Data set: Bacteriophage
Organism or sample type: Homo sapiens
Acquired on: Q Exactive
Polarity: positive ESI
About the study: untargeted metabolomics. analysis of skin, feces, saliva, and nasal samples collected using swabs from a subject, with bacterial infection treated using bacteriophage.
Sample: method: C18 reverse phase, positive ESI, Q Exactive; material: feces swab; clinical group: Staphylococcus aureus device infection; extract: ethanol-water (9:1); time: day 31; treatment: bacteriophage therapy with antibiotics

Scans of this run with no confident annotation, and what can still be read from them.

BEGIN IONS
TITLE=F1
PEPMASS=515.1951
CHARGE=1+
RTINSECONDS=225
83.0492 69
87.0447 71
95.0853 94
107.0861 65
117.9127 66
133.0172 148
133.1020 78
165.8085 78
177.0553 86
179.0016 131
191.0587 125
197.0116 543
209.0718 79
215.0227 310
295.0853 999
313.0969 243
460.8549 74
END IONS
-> Small ions: 107.0861 C8H11+, 95.0853 C7H11+, 87.0447 C4H7O2+, 83.0492 C5H7O+.

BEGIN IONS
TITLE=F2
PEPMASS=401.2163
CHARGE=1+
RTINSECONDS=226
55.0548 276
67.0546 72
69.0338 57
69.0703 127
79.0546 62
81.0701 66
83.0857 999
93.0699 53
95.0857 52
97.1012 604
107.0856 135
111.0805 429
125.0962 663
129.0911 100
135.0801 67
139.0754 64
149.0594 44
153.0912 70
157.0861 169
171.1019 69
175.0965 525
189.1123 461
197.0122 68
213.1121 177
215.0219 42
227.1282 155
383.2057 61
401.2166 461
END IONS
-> Tentative composition C20H33O8+.
Annotated peaks: 55.0548 C4H7+ | 67.0546 C5H7+ | 69.0338 C4H5O+ | 69.0703 C5H9+ | 79.0546 C6H7+ | 81.0701 C6H9+ | 83.0857 C6H11+ | 93.0699 C7H9+ | 95.0857 C7H11+ | 97.1012 C7H13+ | 107.0856 C8H11+ | 111.0805 C7H11O+ | 125.0962 C8H13O+ | 129.0911 C7H13O2+ | 135.0801 C9H11O+ | 139.0754 C8H11O2+ | 149.0594 C9H9O2+ | 153.0912 C9H13O2+ | 157.0861 C8H13O3+ | 171.1019 C9H15O3+ | 175.0965 C8H15O4+ | 189.1123 C9H17O4+ | 213.1121 C11H17O4+ (loss of C9H16O4) | 227.1282 C12H19O4+ (loss of C8H14O4) | 383.2057 C20H31O7+ (loss of H2O) | 401.2166 C20H33O8+ precursor

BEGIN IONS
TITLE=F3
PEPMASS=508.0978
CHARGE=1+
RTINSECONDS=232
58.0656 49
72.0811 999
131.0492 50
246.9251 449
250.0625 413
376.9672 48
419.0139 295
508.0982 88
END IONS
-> Formula candidates: C20H24NNaO11P+ (100% of fragment height); C17H28KNO12P+ (100% of fragment height). Small ions: 72.0811 C4H10N+.

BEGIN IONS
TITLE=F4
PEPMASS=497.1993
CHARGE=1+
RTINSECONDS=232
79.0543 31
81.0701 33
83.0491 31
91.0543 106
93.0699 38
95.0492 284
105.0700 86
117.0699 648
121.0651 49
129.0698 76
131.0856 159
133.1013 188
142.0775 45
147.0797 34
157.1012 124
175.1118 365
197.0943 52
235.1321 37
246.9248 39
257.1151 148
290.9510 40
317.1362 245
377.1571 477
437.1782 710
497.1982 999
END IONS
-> Ion C22H34NaO11+, likely [M+Na]+ of C22H34O11; structure open.
Annotated peaks: 79.0543 C6H7+ | 81.0701 C6H9+ | 83.0491 C5H7O+ | 91.0543 C7H7+ | 93.0699 C7H9+ | 95.0492 C6H7O+ | 105.0700 C8H9+ | 117.0699 C9H9+ | 121.0651 C8H9O+ | 129.0698 C10H9+ | 131.0856 C10H11+ | 133.1013 C10H13+ | 147.0797 C10H11O+ | 157.1012 C12H13+ | 175.1118 C12H15O+ | 197.0943 C12H14NaO+ | 235.1321 C14H19O3+ | 257.1151 C14H18NaO3+ | 317.1362 C16H22NaO5+ (loss of C6H12O6) | 377.1571 C18H26NaO7+ (loss of C4H8O4) | 437.1782 C20H30NaO9+ (loss of C2H4O2) | 497.1982 C22H34NaO11+ precursor

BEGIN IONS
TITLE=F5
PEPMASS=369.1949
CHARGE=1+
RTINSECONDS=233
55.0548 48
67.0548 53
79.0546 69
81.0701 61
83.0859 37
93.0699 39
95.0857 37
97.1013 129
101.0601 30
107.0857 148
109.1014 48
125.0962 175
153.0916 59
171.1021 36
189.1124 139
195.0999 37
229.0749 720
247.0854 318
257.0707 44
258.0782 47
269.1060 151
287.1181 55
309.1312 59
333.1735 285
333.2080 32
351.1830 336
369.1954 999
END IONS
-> Losses from the precursor: 2 H2O to 333.1735. Small ions: 153.0916 C9H13O2+, 125.0962 C8H13O+, 109.1014 C8H13+, 107.0857 C8H11+, 97.1013 C7H13+, 95.0857 C7H11+, 93.0699 C7H9+, 83.0859 C6H11+, 81.0701 C6H9+, 79.0546 C6H7+, 67.0548 C5H7+, 55.0548 C4H7+.

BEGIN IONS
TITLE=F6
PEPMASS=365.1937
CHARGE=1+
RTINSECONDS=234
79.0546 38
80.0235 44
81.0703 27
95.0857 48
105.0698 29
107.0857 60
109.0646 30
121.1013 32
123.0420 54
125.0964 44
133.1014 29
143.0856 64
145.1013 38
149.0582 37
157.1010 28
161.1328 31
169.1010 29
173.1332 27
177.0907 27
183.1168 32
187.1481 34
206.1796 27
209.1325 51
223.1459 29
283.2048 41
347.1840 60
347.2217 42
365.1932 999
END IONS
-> Ion C18H30NaO6+, likely [M+Na]+ of C18H30O6; structure open.
Annotated peaks: 79.0546 C6H7+ | 81.0703 C6H9+ | 95.0857 C7H11+ | 105.0698 C8H9+ | 107.0857 C8H11+ | 109.0646 C7H9O+ | 121.1013 C9H13+ | 123.0420 C5H8NaO2+ | 125.0964 C8H13O+ | 133.1014 C10H13+ | 143.0856 C11H11+ | 145.1013 C11H13+ | 149.0582 C7H10NaO2+ | 157.1010 C12H13+ | 161.1328 C12H17+ | 169.1010 C13H13+ (loss of C5H17NaO6) | 173.1332 C13H17+ (loss of C5H13NaO6) | 177.0907 C11H13O2+ (loss of C7H17NaO4) | 183.1168 C14H15+ (loss of C4H15NaO6) | 187.1481 C14H19+ (loss of C4H11NaO6) | 209.1325 C16H17+ (loss of C2H13NaO6) | 347.1840 C18H28NaO5+ (loss of H2O) | 365.1932 C18H30NaO6+ precursor

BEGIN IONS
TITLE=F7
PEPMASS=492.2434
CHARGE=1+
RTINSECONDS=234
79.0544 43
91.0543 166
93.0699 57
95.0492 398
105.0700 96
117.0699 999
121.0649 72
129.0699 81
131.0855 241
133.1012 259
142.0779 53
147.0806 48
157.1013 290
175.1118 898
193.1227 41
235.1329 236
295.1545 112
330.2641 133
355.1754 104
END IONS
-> Ion C22H38NO11+, likely [M+NH4]+ of C22H34O11; structure open.
Annotated peaks: 79.0544 C6H7+ | 91.0543 C7H7+ | 93.0699 C7H9+ | 95.0492 C6H7O+ | 105.0700 C8H9+ | 117.0699 C9H9+ | 121.0649 C8H9O+ | 129.0699 C10H9+ | 131.0855 C10H11+ | 133.1012 C10H13+ | 147.0806 C10H11O+ | 157.1013 C12H13+ | 175.1118 C12H15O+ | 193.1227 C12H17O2+ | 235.1329 C14H19O3+ | 295.1545 C16H23O5+ (loss of C6H15NO6) | 330.2641 C18H36NO4+ (loss of C4H2O7) | 355.1754 C18H27O7+ (loss of C4H11NO4)

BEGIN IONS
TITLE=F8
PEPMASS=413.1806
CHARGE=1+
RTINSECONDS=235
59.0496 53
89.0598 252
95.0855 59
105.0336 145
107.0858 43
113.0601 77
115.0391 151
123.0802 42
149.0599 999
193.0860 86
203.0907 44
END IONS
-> Ion C20H29O9+, likely [M+H]+ of C20H28O9; structure open. Likely class: Benzene and substituted derivatives.
Annotated peaks: 59.0496 C3H7O+ | 89.0598 C4H9O2+ | 95.0855 C7H11+ | 105.0336 C7H5O+ | 107.0858 C8H11+ | 113.0601 C6H9O2+ | 115.0391 C5H7O3+ | 123.0802 C8H11O+ | 149.0599 C9H9O2+ | 193.0860 C11H13O3+ | 203.0907 C9H15O5+

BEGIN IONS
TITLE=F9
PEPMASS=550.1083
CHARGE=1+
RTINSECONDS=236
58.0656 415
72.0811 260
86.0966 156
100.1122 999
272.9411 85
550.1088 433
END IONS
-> Formula candidates: C22H26NNaO12P+ (100% of fragment height). Small ions: 100.1122 C6H14N+, 86.0966 C5H12N+, 72.0811 C4H10N+, 58.0656 C3H8N+.

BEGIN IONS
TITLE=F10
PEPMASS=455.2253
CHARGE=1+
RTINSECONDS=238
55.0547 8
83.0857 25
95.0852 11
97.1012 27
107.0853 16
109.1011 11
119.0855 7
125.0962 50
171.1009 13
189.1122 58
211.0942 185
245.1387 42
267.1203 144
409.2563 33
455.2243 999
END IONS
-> Tentative composition C21H36NaO9+.
Annotated peaks: 55.0547 C4H7+ | 83.0857 C6H11+ | 95.0852 C7H11+ | 97.1012 C7H13+ | 107.0853 C8H11+ | 109.1011 C8H13+ | 119.0855 C9H11+ | 125.0962 C8H13O+ | 171.1009 C9H15O3+ | 189.1122 C9H17O4+ | 211.0942 C9H16NaO4+ | 245.1387 C12H21O5+ | 267.1203 C12H20NaO5+ (loss of C9H16O4) | 455.2243 C21H36NaO9+ precursor

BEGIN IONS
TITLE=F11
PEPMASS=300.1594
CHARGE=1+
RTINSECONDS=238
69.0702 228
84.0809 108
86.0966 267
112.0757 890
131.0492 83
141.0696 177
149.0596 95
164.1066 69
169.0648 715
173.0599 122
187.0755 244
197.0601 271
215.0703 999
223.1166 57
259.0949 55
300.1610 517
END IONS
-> Tentatively O=C(C=CC=CC=Cc1ccc(O)c(O)c1)N1CCCCC1 (C18H21NO3, [M+H]+).
Chance of each structure for C18H21NO3 [M+H]+: 55% O=C(C=CC=CC=Cc1ccc(O)c(O)c1)N1CCCCC1 | 45% other
Annotated peaks: 69.0702 C5H9+ | 84.0809 C5H10N+ | 86.0966 C5H12N+ | 112.0757 C6H10NO+ (loss of C12H12O2) | 131.0492 C9H7O+ (loss of C9H15NO2) | 141.0696 C11H9+ (loss of C7H13NO3) | 149.0596 C9H9O2+ (loss of C9H13NO) | 164.1066 C10H14NO+ (loss of C8H8O2) | 169.0648 C12H9O+ (loss of C6H13NO2) | 173.0599 C11H9O2+ (loss of C7H13NO) | 187.0755 C12H11O2+ (loss of C6H11NO) | 197.0601 C13H9O2+ (loss of C5H13NO) | 215.0703 C13H11O3+ (loss of C5H11N) | 300.1610 C18H22NO3+ precursor

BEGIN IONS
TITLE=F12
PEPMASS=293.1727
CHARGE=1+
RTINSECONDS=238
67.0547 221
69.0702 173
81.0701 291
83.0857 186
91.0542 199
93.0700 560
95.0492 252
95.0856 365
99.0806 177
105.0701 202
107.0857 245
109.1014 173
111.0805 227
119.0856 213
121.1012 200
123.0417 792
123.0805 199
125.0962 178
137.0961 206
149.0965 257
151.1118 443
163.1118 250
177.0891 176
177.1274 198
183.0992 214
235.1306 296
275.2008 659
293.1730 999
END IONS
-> Tentative composition C15H26NaO4+. This scan alone may not settle the call.
Annotated peaks: 67.0547 C5H7+ | 69.0702 C5H9+ | 81.0701 C6H9+ | 83.0857 C6H11+ | 91.0542 C7H7+ | 93.0700 C7H9+ | 95.0492 C6H7O+ (loss of C9H19NaO3) | 95.0856 C7H11+ (loss of C8H15NaO4) | 99.0806 C6H11O+ (loss of C9H15NaO3) | 105.0701 C8H9+ (loss of C7H17NaO4) | 107.0857 C8H11+ (loss of C7H15NaO4) | 109.1014 C8H13+ (loss of C7H13NaO4) | 111.0805 C7H11O+ (loss of C8H15NaO3) | 119.0856 C9H11+ (loss of C6H15NaO4) | 121.1012 C9H13+ (loss of C6H13NaO4) | 123.0417 C5H8NaO2+ (loss of C10H18O2) | 123.0805 C8H11O+ (loss of C7H15NaO3) | 125.0962 C8H13O+ (loss of C7H13NaO3) | 137.0961 C9H13O+ (loss of C6H13NaO3) | 149.0965 C10H13O+ (loss of C5H13NaO3) | 151.1118 C10H15O+ (loss of C5H11NaO3) | 163.1118 C11H15O+ (loss of C4H11NaO3) | 177.0891 C9H14NaO2+ (loss of C6H12O2) | 177.1274 C12H17O+ (loss of C3H9NaO3) | 183.0992 C8H16NaO3+ (loss of C7H10O) | 235.1306 C12H20NaO3+ (loss of C3H6O) | 293.1730 C15H26NaO4+ precursor

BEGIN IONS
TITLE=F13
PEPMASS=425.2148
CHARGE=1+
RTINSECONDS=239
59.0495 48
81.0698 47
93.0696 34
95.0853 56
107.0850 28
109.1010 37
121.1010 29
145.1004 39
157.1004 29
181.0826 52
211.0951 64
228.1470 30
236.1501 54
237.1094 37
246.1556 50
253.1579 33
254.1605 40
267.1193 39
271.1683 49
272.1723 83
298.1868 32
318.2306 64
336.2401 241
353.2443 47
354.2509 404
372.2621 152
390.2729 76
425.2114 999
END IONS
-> Small ions: 121.1010 C9H13+, 109.1010 C8H13+, 107.0850 C8H11+, 95.0853 C7H11+, 93.0696 C7H9+, 81.0698 C6H9+, 59.0495 C3H7O+.

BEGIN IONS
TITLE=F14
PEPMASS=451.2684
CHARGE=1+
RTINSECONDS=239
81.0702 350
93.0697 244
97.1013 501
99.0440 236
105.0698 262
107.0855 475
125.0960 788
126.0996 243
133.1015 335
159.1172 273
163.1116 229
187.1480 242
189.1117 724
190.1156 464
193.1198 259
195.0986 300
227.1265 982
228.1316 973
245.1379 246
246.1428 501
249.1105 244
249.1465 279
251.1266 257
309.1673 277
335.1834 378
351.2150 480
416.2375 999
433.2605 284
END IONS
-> Small ions: 163.1116 C11H15O+, 159.1172 C12H15+, 133.1015 C10H13+, 125.0960 C8H13O+, 107.0855 C8H11+, 105.0698 C8H9+, 99.0440 C5H7O2+, 97.1013 C7H13+, 93.0697 C7H9+, 81.0702 C6H9+.

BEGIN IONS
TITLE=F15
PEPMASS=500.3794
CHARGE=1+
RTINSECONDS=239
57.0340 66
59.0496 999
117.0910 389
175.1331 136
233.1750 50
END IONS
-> [M+NH4]+ of C24H50O9, probably PPG (8), CC(O)COC(C)COC(C)COC(C)COC(C)COC(C)COC(C)COC(C)CO. Likely class: Organooxygen compounds.
Chance of each structure for C24H50O9 [M+NH4]+: 72% PPG (8), CC(O)COC(C)COC(C)COC(C)COC(C)COC(C)COC(C)COC(C)CO | 6% CC(O)COC(C)COC(C)COC(C)COCC(C)OCC(C)OCC(C)OCC(C)O | 22% other
Annotated peaks: 57.0340 C3H5O+ | 59.0496 C3H7O+ | 117.0910 C6H13O2+ | 175.1331 C9H19O3+ | 233.1750 C12H25O4+
